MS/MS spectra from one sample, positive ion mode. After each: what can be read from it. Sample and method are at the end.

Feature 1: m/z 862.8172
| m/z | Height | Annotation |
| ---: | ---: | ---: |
| 221.043 | 24 |  |
| 266.279 | 53 |  |
| 371.354 | 62 | C23H47O3+ |
| 577.519 | 999 | C37H69O4+ |
| 579.523 | 155 |  |
| 579.563 | 39 |  |
| 605.537 | 277 | C38H71NO4+• |
| 761.577 | 178 |  |
| 785.673 | 180 |  |
| 802.608 | 91 |  |
Ion formula probably C55H108NO5+. Retention 669 s.

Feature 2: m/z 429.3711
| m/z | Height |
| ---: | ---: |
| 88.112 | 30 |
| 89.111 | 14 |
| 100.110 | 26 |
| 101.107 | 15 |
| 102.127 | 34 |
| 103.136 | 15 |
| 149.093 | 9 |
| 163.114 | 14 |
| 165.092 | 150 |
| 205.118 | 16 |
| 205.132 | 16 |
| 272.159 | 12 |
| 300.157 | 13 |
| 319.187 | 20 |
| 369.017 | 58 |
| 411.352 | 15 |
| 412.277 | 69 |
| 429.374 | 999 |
Ion formula probably C29H49O2+. Retention 584 s.

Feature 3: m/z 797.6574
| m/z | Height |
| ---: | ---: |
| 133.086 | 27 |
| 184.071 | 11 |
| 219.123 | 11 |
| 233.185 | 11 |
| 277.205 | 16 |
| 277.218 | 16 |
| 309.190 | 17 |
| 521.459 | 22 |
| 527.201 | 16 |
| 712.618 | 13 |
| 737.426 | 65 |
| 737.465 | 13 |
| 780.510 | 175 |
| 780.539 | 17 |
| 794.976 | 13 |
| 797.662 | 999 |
Ion formula probably C49H90NaO6+. This ion alone may not settle the call. Retention 593 s.

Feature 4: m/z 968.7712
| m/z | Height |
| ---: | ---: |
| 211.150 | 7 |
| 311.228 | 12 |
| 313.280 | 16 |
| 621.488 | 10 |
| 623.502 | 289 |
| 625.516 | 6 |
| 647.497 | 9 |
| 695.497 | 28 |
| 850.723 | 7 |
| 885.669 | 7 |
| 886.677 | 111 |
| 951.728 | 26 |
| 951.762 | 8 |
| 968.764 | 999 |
No formula scored well. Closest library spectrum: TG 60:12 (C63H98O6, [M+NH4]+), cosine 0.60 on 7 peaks; too weak to name it. Retention 595 s.

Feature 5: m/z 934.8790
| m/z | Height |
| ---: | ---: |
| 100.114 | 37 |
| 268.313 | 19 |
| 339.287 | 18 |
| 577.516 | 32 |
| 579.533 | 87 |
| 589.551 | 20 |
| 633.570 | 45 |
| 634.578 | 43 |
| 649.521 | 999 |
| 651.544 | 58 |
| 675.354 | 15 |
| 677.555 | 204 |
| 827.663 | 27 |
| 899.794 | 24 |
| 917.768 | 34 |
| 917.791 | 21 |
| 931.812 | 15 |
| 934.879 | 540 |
Ion formula C59H116NO6+; adduct and structure open. Retention 648 s.

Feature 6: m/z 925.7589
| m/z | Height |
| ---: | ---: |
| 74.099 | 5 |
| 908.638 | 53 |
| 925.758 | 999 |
Ion formula C57H106KO6+; adduct and structure open. This ion alone may not settle the call. Retention 650 s.

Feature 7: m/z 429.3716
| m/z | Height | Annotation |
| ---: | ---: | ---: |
| 57.072 | 42 |  |
| 102.128 | 37 |  |
| 165.091 | 165 | C10H13O2+ |
| 272.154 | 61 |  |
| 429.371 | 999 | C29H49O2+ precursor |
Ion formula probably C29H49O2+. Retention 611 s.

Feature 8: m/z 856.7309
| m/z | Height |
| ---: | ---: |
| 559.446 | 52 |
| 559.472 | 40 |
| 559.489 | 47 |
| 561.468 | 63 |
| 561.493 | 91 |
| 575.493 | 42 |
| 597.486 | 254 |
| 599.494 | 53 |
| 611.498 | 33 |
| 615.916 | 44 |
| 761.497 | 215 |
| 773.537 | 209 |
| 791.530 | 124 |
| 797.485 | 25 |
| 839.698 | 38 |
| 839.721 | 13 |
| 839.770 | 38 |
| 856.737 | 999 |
Ion formula C54H98NO6+; adduct and structure open. This scan alone may not settle the call. Retention 594 s.

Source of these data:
Source: Rattus norvegicus
Study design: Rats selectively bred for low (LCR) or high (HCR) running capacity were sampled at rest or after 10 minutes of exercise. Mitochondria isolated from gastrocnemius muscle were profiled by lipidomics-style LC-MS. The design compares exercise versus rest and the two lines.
Treatment: 10 minutes exercise
Material: isolated skeletal muscle mitochondria (gastrocnemius)
Method: positive mode
Strain: high capacity runner (HCR)
Data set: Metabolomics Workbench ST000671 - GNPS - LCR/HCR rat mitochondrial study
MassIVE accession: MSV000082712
